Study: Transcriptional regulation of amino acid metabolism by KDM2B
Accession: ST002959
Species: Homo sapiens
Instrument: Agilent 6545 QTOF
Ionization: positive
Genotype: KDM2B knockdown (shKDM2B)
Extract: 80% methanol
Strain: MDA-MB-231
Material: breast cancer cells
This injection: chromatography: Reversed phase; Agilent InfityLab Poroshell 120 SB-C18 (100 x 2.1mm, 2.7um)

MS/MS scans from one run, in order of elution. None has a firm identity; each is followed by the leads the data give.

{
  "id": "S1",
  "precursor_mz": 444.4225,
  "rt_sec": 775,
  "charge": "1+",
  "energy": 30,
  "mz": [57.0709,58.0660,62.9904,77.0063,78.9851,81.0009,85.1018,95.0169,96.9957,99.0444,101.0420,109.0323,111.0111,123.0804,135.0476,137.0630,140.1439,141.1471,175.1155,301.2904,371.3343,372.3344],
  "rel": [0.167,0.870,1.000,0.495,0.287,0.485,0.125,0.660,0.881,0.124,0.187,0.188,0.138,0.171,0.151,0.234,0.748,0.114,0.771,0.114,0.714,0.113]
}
By mass alone: 140.1439 C9H18N+, 99.0444 C5H7O2+, 85.1018 C6H13+, 58.0660 C3H8N+. No confident formula. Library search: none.

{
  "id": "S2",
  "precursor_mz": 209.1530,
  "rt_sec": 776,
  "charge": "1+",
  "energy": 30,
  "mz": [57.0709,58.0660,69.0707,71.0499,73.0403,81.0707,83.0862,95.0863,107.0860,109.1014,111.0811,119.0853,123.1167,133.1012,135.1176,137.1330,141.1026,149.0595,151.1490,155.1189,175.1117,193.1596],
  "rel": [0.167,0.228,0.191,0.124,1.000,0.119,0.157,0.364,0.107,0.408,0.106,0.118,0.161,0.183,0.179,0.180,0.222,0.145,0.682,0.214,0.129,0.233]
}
Likely formula C13H20O2 ([M+H]+, ion C13H21O2+). Estimated probability 0.87.
Annotated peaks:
57.0709 C4H9+
69.0707 C5H9+
71.0499 C4H7O+
81.0707 C6H9+
83.0862 C6H11+
95.0863 C7H11+
107.0860 C8H11+
109.1014 C8H13+
111.0811 C7H11O+ (C6H10O lost)
119.0853 C9H11+ (C4H10O2 lost)
123.1167 C9H15+ (C4H6O2 lost)
133.1012 C10H13+ (C3H8O2 lost)
135.1176 C10H15+ (C3H6O2 lost)
137.1330 C10H17+ (C3H4O2 lost)
151.1490 C11H19+ (C2H2O2 lost)
175.1117 C12H15O+ (CH6O lost)

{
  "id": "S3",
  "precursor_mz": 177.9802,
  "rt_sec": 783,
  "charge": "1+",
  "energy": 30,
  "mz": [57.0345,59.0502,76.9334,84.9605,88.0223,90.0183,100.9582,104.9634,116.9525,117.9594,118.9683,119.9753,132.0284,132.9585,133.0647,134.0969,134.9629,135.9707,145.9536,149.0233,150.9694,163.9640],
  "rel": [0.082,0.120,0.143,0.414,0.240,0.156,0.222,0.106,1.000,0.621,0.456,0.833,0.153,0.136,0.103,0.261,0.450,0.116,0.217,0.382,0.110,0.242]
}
Likely inorganic or metal-containing ion. Estimated probability 0.80.
